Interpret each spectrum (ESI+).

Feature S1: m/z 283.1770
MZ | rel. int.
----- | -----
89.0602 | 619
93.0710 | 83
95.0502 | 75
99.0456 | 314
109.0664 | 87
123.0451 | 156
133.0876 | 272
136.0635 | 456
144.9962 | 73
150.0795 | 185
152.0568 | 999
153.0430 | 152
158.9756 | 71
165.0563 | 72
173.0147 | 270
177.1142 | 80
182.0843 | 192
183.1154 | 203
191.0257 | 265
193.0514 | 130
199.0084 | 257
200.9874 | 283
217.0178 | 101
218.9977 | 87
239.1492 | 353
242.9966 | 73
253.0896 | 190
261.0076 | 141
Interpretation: By mass alone: 89.0602 C4H9O2+. Commonly read as 89.0602 (polyethylene glycol unit), though other structures fit. Retention time: 0.5 min.

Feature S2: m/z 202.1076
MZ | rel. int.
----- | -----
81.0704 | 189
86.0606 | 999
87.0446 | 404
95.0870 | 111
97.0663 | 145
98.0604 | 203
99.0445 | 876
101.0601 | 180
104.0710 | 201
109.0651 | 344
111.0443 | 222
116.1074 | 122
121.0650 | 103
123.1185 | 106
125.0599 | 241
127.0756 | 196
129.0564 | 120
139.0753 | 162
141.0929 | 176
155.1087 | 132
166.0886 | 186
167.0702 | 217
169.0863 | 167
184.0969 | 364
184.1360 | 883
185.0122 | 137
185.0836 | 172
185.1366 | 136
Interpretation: Tentatively 4-(4-oxopentanoylamino)butanoic acid, CC(=O)CCC(=O)NCCCC(=O)O (C9H15NO4, [M+H]+). Retention time: 0.8 min.
Peaks:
81.0704 C6H9+
86.0606 C4H8NO+
87.0446 C4H7O2+
98.0604 C5H8NO+
99.0445 C5H7O2+
101.0601 C5H9O2+
104.0710 C4H10NO2+
109.0651 C7H9O+
111.0443 C6H7O2+
116.1074 C6H14NO+
121.0650 C8H9O+
125.0599 C7H9O2+
127.0756 C7H11O2+
139.0753 C8H11O2+
167.0702 C9H11O3+
184.0969 C9H14NO3+
Ranked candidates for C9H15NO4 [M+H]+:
4-(4-oxopentanoylamino)butanoic acid, CC(=O)CCC(=O)NCCCC(=O)O (59%)
other (41%)

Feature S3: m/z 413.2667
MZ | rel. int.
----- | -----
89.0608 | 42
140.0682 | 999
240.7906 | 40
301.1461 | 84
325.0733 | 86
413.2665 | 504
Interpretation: Ion formula probably C24H38NaO4+. A better scan would help confirm this. Some main peaks are unassigned, so the spectrum may be mixed. Retention time: 1.3 min.

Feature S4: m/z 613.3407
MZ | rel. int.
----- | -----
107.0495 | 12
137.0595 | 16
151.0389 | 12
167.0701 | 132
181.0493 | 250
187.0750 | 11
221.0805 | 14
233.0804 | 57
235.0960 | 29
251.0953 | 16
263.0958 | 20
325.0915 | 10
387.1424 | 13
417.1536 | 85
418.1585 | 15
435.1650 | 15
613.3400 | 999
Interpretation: Tentatively HO-PEG13-OH, OCCOCCOCCOCCOCCOCCOCCOCCOCCOCCOCCOCCOCCO or a related isomer (C26H54O14, [M+Na]+). Another ion of the same compound would help confirm this. Retention time: 2.5 min.
Peaks:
107.0495 C7H7O+
137.0595 C8H9O2+
151.0389 C8H7O3+
167.0701 C9H11O3+
181.0493 C9H9O4+
187.0750 C12H11O2+
221.0805 C12H13O4+
233.0804 C13H13O4+
235.0960 C13H15O4+
613.3400 C26H54NaO14+ (precursor)

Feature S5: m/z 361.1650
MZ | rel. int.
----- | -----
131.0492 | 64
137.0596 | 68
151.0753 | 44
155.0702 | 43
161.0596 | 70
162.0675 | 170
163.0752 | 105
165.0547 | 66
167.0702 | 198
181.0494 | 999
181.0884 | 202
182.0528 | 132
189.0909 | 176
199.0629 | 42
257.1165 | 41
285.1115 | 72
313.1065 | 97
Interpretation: Ion C20H25O6+, likely [M+H]+ of C20H24O6; structure open. Retention time: 2.5 min.
Peaks:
131.0492 C9H7O+
137.0596 C8H9O2+
151.0753 C9H11O2+
155.0702 C8H11O3+
161.0596 C10H9O2+
162.0675 C10H10O2+•
163.0752 C10H11O2+
165.0547 C9H9O3+
167.0702 C9H11O3+
181.0494 C9H9O4+
189.0909 C12H13O2+
257.1165 C16H17O3+
285.1115 C17H17O4+
313.1065 C18H17O5+

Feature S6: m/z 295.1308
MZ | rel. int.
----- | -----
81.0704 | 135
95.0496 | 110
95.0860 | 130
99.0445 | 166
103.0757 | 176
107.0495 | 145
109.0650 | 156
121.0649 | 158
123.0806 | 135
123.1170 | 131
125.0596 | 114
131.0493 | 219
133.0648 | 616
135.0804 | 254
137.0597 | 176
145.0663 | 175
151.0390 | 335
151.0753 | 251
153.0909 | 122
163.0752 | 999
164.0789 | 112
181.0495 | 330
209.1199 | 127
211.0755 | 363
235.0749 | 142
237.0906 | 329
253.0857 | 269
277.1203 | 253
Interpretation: Mass differences fit H2O to 277.1203. By mass alone: 125.0596 C7H9O2+, 123.1170 C9H15+, 121.0649 C8H9O+, 109.0650 C7H9O+, 107.0495 C7H7O+, 103.0757 C5H11O2+, 99.0445 C5H7O2+, 95.0860 C7H11+, 95.0496 C6H7O+, 81.0704 C6H9+. Retention time: 2.6 min.

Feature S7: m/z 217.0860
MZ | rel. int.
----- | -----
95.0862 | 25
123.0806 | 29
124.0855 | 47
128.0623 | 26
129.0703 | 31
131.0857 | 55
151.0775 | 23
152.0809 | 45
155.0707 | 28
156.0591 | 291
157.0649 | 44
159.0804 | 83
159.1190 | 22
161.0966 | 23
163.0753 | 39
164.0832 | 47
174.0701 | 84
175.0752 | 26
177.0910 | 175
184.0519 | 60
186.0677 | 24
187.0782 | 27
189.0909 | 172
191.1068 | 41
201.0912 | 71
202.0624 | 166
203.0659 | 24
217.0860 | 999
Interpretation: Ion formula C13H13O3+; adduct and structure open. Retention time: 2.7 min.
Peaks:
129.0703 C10H9+
131.0857 C10H11+
159.0804 C11H11O+
161.0966 C11H13O+
163.0753 C10H11O2+
164.0832 C10H12O2+•
184.0519 C12H8O2+•
189.0909 C12H13O2+
202.0624 C12H10O3+•
217.0860 C13H13O3+ (precursor)

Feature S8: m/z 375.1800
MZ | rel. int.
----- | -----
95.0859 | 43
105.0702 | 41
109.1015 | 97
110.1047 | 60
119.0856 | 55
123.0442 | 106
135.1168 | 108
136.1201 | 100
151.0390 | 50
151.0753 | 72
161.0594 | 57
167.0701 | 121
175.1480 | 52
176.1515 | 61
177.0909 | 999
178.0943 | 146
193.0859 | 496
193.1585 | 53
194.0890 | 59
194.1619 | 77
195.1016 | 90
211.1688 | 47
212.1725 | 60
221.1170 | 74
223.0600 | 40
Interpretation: Ion C21H27O6+, likely [M+H]+ of C21H26O6; structure open. Retention time: 2.7 min.
Peaks:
95.0859 C7H11+
105.0702 C8H9+
109.1015 C8H13+
119.0856 C9H11+
123.0442 C7H7O2+
135.1168 C10H15+
151.0390 C8H7O3+
151.0753 C9H11O2+
161.0594 C10H9O2+
167.0701 C9H11O3+
175.1480 C13H19+
177.0909 C11H13O2+
193.0859 C11H13O3+
193.1585 C13H21O+
195.1016 C11H15O3+
211.1688 C13H23O2+
221.1170 C13H17O3+
223.0600 C11H11O5+
Ranked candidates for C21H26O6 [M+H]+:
Hexahydrocurcumin, COc1cc(CCC(=O)CC(O)CCc2ccc(O)c(OC)c2)ccc1O (5%)
CC=Cc1cc(OC)c(O)c(C(CO)Cc2cc(OC)c(O)c(OC)c2)c1 (4%)
COc1cc(C2Oc3c(OC)cc(CCCO)cc3C2C)cc(OC)c1O (in silico) (4%)
other (87%)

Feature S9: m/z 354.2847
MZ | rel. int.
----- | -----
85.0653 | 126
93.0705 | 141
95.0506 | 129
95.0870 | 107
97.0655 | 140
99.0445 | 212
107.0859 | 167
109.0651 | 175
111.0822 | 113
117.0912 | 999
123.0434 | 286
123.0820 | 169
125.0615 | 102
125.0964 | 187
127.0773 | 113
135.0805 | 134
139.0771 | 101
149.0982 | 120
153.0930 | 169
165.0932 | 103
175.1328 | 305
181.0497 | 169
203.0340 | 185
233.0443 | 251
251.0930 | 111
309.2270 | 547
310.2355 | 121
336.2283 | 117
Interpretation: Ion C17H40NO6+, likely [M+NH4]+ of C17H36O6; structure open. Retention time: 2.9 min.
Peaks:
85.0653 C5H9O+
93.0705 C7H9+
97.0655 C6H9O+
99.0445 C5H7O2+
107.0859 C8H11+
109.0651 C7H9O+
117.0912 C6H13O2+
123.0434 C7H7O2+
175.1328 C9H19O3+
309.2270 C15H33O6+
Ranked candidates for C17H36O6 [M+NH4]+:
CCOCC(C)OCC(C)OCC(C)OCC(C)OCC(C)O (17%)
CCOC(C)COC(C)COC(C)COC(C)COC(C)CO (5%)
other (78%)

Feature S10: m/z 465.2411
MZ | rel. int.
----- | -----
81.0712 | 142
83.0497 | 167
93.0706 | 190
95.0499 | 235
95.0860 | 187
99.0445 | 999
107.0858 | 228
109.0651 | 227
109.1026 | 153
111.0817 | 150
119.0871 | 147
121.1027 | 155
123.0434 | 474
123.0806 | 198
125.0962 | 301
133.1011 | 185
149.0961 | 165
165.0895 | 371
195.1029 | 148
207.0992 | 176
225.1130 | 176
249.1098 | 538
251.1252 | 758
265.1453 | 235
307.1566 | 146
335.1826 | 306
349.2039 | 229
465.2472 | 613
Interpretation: By mass alone: 133.1011 C10H13+, 109.0651 C7H9O+, 107.0858 C8H11+, 99.0445 C5H7O2+, 95.0860 C7H11+, 95.0499 C6H7O+, 93.0706 C7H9+, 83.0497 C5H7O+. Retention time: 4.0 min.

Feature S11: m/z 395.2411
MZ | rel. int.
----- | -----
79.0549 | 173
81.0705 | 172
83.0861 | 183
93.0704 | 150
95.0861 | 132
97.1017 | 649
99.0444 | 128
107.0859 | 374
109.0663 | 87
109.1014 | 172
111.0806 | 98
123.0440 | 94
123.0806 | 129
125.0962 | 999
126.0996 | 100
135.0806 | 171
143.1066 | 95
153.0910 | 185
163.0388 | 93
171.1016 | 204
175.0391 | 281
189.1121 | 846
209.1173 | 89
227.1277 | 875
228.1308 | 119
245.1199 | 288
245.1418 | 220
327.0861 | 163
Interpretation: By mass alone: 171.1016 C9H15O3+, 143.1066 C8H15O2+, 123.0440 C7H7O2+, 111.0806 C7H11O+, 109.1014 C8H13+, 107.0859 C8H11+, 99.0444 C5H7O2+, 97.1017 C7H13+, 95.0861 C7H11+, 93.0704 C7H9+, 83.0861 C6H11+, 81.0705 C6H9+, 79.0549 C6H7+. Ranked ion formulas (unconfirmed): C22H35O6+ (87% of fragment height). Retention time: 4.0 min.

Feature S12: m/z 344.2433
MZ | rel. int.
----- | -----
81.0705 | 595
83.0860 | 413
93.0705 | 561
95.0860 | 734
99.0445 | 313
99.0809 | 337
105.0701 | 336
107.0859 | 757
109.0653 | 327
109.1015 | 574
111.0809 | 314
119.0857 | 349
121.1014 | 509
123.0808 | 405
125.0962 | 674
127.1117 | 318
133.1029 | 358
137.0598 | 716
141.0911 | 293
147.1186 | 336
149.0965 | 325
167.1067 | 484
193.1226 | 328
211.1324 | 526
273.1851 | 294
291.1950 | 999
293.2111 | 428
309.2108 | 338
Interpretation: Ion formula probably C18H34NO5+. Retention time: 4.2 min.
Peaks:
81.0705 C6H9+
83.0860 C6H11+
93.0705 C7H9+
95.0860 C7H11+
99.0445 C5H7O2+
99.0809 C6H11O+
105.0701 C8H9+
107.0859 C8H11+
109.0653 C7H9O+
109.1015 C8H13+
111.0809 C7H11O+
119.0857 C9H11+
127.1117 C8H15O+
137.0598 C8H9O2+
141.0911 C8H13O2+
167.1067 C10H15O2+
211.1324 C12H19O3+
273.1851 C18H25O2+
291.1950 C18H27O3+

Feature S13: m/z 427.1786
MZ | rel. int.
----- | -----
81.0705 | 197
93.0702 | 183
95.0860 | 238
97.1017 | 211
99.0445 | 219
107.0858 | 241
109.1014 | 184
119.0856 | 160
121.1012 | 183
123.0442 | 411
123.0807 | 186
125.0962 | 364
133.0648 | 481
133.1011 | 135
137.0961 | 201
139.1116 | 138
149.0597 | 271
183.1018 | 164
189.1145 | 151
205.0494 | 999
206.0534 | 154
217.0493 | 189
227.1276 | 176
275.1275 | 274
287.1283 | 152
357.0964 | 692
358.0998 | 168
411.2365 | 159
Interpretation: By mass alone: 137.0961 C9H13O+, 133.1011 C10H13+, 123.0442 C7H7O2+, 119.0856 C9H11+, 109.1014 C8H13+, 107.0858 C8H11+, 99.0445 C5H7O2+, 97.1017 C7H13+, 95.0860 C7H11+, 93.0702 C7H9+, 81.0705 C6H9+. Retention time: 4.2 min.

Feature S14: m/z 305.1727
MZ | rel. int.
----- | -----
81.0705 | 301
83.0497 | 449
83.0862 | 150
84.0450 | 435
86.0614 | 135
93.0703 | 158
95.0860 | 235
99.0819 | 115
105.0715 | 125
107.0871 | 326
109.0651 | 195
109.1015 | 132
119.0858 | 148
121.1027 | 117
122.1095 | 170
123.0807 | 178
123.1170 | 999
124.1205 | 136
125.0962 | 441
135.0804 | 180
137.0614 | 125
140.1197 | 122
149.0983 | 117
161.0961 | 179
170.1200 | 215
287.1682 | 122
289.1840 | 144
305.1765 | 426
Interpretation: Ion formula probably C16H26NaO4+. Another ion of the same compound would help confirm this. Retention time: 4.2 min.
Peaks:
81.0705 C6H9+
83.0497 C5H7O+
83.0862 C6H11+
93.0703 C7H9+
95.0860 C7H11+
109.0651 C7H9O+
109.1015 C8H13+
119.0858 C9H11+
123.1170 C9H15+
161.0961 C11H13O+

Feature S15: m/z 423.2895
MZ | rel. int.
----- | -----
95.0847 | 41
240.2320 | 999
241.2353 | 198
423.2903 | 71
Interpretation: Tentatively CCCCCCCCCCCC(=O)NCCC[N+](C)(C)CC(O)CS(=O)(=O)[O-] or a related isomer (C20H42N2O5S, [M+H]+). Another ion of the same compound would help confirm this. Retention time: 4.3 min.
Peaks:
95.0847 C7H11+
240.2320 C15H30NO+
423.2903 C20H43N2O5S+ (precursor)

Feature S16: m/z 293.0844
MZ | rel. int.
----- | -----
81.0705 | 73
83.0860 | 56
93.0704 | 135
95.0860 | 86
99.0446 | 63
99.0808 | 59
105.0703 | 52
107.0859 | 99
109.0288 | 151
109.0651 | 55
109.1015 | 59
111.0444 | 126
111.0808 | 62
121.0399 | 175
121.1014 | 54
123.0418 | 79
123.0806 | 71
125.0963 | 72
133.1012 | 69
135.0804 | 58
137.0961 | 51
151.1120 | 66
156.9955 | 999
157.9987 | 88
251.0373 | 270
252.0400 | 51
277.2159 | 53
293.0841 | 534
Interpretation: Tentatively 4-((4-Isopropoxyphenyl)sulfonyl)phenol, CC(C)Oc1ccc(S(=O)(=O)c2ccc(O)cc2)cc1 (C15H16O4S, [M+H]+). Retention time: 4.4 min.
Peaks:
81.0705 C6H9+
83.0860 C6H11+
93.0704 C7H9+
95.0860 C7H11+
99.0446 C5H7O2+
99.0808 C6H11O+
105.0703 C8H9+
107.0859 C8H11+
109.0288 C6H5O2+
109.0651 C7H9O+
109.1015 C8H13+
111.0444 C6H7O2+
111.0808 C7H11O+
133.1012 C10H13+
137.0961 C9H13O+
156.9955 C6H5O3S+
251.0373 C12H11O4S+
293.0841 C15H17O4S+ (precursor)
Ranked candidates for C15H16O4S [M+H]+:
4-((4-Isopropoxyphenyl)sulfonyl)phenol, CC(C)Oc1ccc(S(=O)(=O)c2ccc(O)cc2)cc1 (57%)
other (43%)

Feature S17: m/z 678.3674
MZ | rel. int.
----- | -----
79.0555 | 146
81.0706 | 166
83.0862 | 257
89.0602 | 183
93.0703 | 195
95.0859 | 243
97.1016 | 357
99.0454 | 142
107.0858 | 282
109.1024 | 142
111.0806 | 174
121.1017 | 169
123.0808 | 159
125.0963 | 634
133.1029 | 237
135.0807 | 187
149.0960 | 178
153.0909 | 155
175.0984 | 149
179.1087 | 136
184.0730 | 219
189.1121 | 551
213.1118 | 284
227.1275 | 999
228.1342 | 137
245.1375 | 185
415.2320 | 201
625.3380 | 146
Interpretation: By mass alone: 111.0806 C7H11O+, 107.0858 C8H11+, 97.1016 C7H13+, 95.0859 C7H11+, 93.0703 C7H9+, 89.0602 C4H9O2+, 83.0862 C6H11+, 81.0706 C6H9+. Commonly read as 89.0602 (polyethylene glycol unit), though other structures fit. Ranked ion formulas (unconfirmed): C32H56NO14+ (95% of fragment height). Retention time: 4.6 min.

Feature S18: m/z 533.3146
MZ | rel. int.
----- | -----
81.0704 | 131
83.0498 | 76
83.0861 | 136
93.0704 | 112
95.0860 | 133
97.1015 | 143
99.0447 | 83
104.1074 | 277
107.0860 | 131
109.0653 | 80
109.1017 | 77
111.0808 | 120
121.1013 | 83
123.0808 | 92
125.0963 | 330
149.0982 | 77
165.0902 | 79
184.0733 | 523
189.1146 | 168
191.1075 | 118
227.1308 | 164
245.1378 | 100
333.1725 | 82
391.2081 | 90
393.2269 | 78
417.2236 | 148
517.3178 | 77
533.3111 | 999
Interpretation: By mass alone: 111.0808 C7H11O+, 109.1017 C8H13+, 109.0653 C7H9O+, 107.0860 C8H11+, 104.1074 C5H14NO+, 99.0447 C5H7O2+, 97.1015 C7H13+, 95.0860 C7H11+, 93.0704 C7H9+, 83.0861 C6H11+, 83.0498 C5H7O+, 81.0704 C6H9+. Commonly read as 104.1074 (choline), though other structures fit. Retention time: 4.6 min.

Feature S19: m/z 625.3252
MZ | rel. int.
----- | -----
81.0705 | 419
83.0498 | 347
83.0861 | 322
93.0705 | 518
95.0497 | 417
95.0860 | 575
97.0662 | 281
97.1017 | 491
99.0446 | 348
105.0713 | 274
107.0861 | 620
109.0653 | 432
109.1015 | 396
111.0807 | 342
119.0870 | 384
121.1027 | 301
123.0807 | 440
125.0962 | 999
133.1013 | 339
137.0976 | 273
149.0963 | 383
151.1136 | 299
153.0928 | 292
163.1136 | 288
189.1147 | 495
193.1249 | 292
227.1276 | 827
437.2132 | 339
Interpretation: By mass alone: 133.1013 C10H13+, 111.0807 C7H11O+, 109.1015 C8H13+, 109.0653 C7H9O+, 107.0861 C8H11+, 99.0446 C5H7O2+, 97.1017 C7H13+, 95.0860 C7H11+, 95.0497 C6H7O+, 93.0705 C7H9+, 83.0861 C6H11+, 83.0498 C5H7O+, 81.0705 C6H9+. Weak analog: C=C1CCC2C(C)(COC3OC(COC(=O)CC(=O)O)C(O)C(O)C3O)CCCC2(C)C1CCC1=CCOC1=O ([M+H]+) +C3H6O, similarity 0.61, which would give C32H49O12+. Retention time: 4.7 min.

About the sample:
Source: Homo sapiens
MS platform: Q Exactive
Preparation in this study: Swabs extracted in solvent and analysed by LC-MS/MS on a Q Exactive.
Material: skin swab
Area: left
Dataset: MS Group 3 through 3
MassIVE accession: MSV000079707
